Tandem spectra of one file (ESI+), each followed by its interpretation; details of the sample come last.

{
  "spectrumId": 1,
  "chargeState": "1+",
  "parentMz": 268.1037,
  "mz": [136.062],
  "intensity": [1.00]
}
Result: Tentative formulas, best first: C9H18NO8+, score 0.72. Precursor loses C5H8O4 to 136.062. RT = 5.6 min CE 35.

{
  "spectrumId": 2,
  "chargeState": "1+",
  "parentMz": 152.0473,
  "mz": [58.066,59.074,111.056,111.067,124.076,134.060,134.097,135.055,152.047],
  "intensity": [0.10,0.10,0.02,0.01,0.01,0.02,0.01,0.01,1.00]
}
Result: Tentative formulas, best first: C4H11NO3P+, score 0.33; C5H11ClNO2+, score 0.14. Low-mass fragments fit 58.066 C3H8N+. RT = 5.6 min CE 35.

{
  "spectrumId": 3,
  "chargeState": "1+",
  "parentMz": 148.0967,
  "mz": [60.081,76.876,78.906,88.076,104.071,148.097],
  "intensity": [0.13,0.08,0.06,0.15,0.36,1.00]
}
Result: Tentative formulas, best first: C6H14NO3+, score 0.20. Precursor loses C2H4O2 to 88.076. Low-mass fragments fit 104.071 C4H10NO2+, 88.076 C4H10NO+, 60.081 C3H10N+. RT = 5.6 min CE 35.

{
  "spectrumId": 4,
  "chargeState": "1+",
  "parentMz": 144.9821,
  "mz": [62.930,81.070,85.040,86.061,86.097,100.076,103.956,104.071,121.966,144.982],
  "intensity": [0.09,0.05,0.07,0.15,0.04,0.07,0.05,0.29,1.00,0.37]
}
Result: Likely inorganic or metal-containing ion. This scan alone may not settle the call. (p = 0.77). RT = 5.6 min CE 35.

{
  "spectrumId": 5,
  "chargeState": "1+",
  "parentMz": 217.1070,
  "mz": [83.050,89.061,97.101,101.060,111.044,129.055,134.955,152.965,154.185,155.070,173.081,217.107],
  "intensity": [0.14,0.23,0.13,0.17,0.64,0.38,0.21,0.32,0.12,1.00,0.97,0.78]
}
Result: [M+H]+ of C10H16O5; best candidate, uncertain: Lactone G (AA-DEG), O=C1CCCCC(=O)OCCOCCO1. (p = 0.60). RT = 5.4 min CE 35.
Chance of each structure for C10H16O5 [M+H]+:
Lactone G (AA-DEG), O=C1CCCCC(=O)OCCOCCO1: 60%
other: 40%
Fragment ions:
217.107: C10H17O5+ (precursor)
173.081: C8H13O4+
155.070: C8H11O3+
129.055: C6H9O3+
111.044: C6H7O2+
101.060: C5H9O2+
97.101: C7H13+
89.061: C4H9O2+
83.050: C5H7O+

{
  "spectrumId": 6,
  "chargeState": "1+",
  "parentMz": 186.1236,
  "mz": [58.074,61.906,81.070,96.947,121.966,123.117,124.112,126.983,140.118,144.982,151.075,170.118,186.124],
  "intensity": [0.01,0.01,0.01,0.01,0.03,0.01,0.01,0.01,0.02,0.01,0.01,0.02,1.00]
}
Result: Precursor loses CH2O2 to 140.118. Low-mass fragments fit 124.112 C8H14N+, 81.070 C6H9+. RT = 5.8 min CE 35.

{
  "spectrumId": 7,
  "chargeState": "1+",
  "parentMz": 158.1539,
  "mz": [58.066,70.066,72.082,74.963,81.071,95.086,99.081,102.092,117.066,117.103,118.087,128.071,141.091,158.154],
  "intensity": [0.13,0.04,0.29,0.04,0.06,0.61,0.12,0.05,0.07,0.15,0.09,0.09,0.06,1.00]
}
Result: C9H20NO+; most likely C9H19NO as [M+H]+. No structure assigned. (p = 0.71) The spectrum may be mixed. RT = 5.6 min CE 35.
Fragment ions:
158.154: C9H20NO+ (precursor)
102.092: C5H12NO+
99.081: C6H11O+
95.086: C7H11+
81.071: C6H9+
72.082: C4H10N+
70.066: C4H8N+
58.066: C3H8N+

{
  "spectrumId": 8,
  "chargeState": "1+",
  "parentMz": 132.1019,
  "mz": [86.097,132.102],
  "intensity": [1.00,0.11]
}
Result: Tentatively Isoleucine, CCC(C)C(N)C(=O)O or a related isomer (C6H13NO2, [M+H]+). (p = 0.53). RT = 5.9 min CE 35.
Chance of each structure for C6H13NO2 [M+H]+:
Isoleucine, CCC(C)C(N)C(=O)O: 26%
Leucine, CC(C)CC(N)C(=O)O: 9%
Norleucine, CCCCC(N)C(=O)O: 3%
other: 62%
Fragment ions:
132.102: C6H14NO2+ (precursor)
86.097: C5H12N+

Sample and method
Run details: blank injection
